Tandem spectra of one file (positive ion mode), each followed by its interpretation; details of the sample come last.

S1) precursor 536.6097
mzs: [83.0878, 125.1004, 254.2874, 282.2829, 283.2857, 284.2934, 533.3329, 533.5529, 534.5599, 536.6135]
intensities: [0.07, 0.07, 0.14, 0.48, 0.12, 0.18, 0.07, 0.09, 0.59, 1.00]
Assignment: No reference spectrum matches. No confident formula. tR 7.7 min.

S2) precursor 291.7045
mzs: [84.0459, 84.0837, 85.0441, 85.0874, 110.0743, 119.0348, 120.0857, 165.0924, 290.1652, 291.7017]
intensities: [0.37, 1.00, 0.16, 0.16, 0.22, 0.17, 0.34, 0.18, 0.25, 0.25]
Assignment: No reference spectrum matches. No confident formula. Low-mass fragments fit 84.0459 C4H6NO+. Often a marker: 84.0459 (glutamate or glutamine fragment); isomers are possible. tR 2.2 min.

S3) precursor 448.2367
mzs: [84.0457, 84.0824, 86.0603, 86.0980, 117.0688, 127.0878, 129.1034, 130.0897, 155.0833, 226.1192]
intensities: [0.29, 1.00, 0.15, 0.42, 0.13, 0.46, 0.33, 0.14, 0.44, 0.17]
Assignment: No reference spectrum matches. No confident formula. Low-mass fragments fit 86.0980 C5H12N+, 86.0603 C4H8NO+, 84.0824 C5H10N+, 84.0457 C4H6NO+. Often a marker: 86.0980 (leucine or isoleucine immonium), 84.0824 (lysine or pipecolate immonium), 84.0457 (glutamate or glutamine fragment); isomers are possible. tR 2.2 min.

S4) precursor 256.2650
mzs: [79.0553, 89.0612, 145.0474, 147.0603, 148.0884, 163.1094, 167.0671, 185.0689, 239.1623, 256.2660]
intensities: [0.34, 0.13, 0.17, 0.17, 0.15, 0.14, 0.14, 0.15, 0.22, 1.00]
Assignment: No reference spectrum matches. No confident formula. tR 7.3 min.

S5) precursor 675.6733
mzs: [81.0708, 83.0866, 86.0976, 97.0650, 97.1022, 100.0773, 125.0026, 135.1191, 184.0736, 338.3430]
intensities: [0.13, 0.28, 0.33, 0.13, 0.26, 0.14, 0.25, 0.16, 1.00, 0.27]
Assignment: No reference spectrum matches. No confident formula. Low-mass fragments fit 100.0773 C5H10NO+, 97.1022 C7H13+, 86.0976 C5H12N+, 83.0866 C6H11+, 81.0708 C6H9+. tR 4.8 min.

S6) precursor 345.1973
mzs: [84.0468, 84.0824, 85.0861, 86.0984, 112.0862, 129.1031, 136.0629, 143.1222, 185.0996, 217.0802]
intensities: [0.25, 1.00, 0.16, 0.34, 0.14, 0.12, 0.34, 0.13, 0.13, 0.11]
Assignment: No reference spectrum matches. No confident formula. Low-mass fragments fit 84.0824 C5H10N+. Often a marker: 84.0824 (lysine or pipecolate immonium); isomers are possible. tR 2.3 min.

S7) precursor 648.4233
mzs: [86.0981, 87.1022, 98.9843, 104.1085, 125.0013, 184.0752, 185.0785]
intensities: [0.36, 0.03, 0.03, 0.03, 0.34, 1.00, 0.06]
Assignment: Ion formula probably C33H63NO9P+. tR 3.2 min.
Peak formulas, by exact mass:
- 86.0981 = C5H12N+

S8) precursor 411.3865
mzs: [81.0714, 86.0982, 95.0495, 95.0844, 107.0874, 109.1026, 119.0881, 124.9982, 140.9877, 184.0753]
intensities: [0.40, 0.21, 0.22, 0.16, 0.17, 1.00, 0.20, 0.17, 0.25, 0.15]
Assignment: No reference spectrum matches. No confident formula. Low-mass fragments fit 109.1026 C8H13+, 107.0874 C8H11+, 86.0982 C5H12N+, 81.0714 C6H9+. tR 4.7 min.

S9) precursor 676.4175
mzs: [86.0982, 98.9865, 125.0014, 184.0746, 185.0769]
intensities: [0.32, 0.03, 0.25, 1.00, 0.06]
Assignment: Tentatively the lipid PC 26:3;O2 (C34H62NO10P, [M+H]+). Confidence 0.66. tR 3.3 min.
Peak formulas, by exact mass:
- 86.0982 = C5H12N+
- 184.0746 = C5H15NO4P+

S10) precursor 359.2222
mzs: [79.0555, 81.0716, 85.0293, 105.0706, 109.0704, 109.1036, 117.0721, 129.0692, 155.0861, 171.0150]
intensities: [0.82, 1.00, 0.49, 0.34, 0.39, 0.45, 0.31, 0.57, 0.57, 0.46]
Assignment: Likely formula C22H30O4 ([M+H]+, ion C22H31O4+). Confidence 0.82. tR 2.6 min.
Peak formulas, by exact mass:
- 79.0555 = C6H7+
- 81.0716 = C6H9+
- 85.0293 = C4H5O2+
- 105.0706 = C8H9+
- 129.0692 = C10H9+
- 155.0861 = C12H11+

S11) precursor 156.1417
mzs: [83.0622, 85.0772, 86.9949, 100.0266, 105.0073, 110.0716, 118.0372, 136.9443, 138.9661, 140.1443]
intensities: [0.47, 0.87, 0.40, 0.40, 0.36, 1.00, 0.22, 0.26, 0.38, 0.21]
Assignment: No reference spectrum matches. No confident formula. tR 0.4 min.

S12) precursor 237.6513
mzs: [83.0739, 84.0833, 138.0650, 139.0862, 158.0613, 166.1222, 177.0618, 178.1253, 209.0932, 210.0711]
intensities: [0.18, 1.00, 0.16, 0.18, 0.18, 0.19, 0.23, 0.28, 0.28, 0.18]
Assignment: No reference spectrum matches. No confident formula. tR 2.3 min.

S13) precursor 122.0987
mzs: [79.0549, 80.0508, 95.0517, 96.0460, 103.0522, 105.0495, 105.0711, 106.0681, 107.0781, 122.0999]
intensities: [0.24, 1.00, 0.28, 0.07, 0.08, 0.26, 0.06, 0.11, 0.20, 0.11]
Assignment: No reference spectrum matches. No confident formula. Low-mass fragments fit 105.0711 C8H9+, 80.0508 C5H6N+, 79.0549 C6H7+. tR 2.3 min.

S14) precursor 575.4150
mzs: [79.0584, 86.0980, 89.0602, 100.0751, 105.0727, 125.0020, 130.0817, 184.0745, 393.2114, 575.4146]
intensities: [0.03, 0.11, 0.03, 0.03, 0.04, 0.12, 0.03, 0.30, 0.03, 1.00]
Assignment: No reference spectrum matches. No confident formula. Low-mass fragments fit 89.0602 C4H9O2+, 86.0980 C5H12N+. tR 3.5 min.

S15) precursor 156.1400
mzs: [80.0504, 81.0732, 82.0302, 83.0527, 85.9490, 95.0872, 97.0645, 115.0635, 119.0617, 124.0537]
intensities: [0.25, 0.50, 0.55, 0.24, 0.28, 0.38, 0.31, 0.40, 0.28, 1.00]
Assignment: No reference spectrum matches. No confident formula. Low-mass fragments fit 95.0872 C7H11+. tR 2.5 min.

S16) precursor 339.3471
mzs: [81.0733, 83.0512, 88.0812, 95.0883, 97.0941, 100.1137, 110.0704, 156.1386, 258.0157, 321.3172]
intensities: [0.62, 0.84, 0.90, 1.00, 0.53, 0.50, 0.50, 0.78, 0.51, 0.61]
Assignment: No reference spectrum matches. No confident formula. Low-mass fragments fit 100.1137 C6H14N+. tR 5.3 min.

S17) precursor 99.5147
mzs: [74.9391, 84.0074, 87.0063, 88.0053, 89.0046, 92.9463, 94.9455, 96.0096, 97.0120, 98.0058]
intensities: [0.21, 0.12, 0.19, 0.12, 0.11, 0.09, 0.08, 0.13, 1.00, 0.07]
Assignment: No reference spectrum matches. No confident formula. tR 9.0 min.

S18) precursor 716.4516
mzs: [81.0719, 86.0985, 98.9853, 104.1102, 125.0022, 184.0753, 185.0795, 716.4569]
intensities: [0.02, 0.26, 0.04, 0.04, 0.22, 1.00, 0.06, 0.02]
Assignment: Ion formula probably C35H68NNaO10P+. This ion alone may not settle the call. Confidence 0.80. tR 3.5 min.

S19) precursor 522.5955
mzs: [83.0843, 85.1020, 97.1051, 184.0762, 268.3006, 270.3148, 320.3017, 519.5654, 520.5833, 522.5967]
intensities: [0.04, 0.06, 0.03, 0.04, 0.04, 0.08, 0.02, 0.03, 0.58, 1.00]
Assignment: Ion formula probably C36H76N+. tR 6.7 min.

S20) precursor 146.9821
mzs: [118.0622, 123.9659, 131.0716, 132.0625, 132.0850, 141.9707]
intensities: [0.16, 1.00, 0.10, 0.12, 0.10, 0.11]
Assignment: Reads as inorganic or metal-containing ion. A better scan would help confirm this. Confidence 0.67. tR 7.3 min.

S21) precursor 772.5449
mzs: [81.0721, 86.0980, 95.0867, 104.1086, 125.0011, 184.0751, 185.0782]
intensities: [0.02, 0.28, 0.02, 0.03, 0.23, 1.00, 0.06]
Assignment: Probably PC 34:3;O, C42H78NO9P, as [M+H]+. Confidence 0.87. tR 4.7 min.
Peak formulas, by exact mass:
- 86.0980 = C5H12N+

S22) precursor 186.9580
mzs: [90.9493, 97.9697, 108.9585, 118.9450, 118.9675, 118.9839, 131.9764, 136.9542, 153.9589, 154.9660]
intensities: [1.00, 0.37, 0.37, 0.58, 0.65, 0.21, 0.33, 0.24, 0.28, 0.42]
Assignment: Reads as inorganic or metal-containing ion. A better scan would help confirm this. Confidence 0.78. tR 10.5 min.

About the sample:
Species: Mus musculus
Mass spectrometer: maXis
Study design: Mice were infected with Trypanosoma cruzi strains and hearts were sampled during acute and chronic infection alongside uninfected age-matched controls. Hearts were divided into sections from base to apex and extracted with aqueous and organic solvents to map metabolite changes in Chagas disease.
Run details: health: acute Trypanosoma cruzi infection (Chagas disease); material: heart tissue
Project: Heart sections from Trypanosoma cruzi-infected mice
